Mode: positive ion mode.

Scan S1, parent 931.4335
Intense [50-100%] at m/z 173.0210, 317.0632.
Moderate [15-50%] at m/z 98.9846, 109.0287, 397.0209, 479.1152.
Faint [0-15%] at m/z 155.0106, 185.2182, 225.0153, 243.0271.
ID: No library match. No confident formula. Fragments with one fitting formula: 109.0287 C6H5O2+. Observed at 1237 s.

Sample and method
Source: Halapricum desulfurican
Instrument: Q Exactive
Material: archaeal cells, intact polar lipids
Strain: HSR12-1
Dataset: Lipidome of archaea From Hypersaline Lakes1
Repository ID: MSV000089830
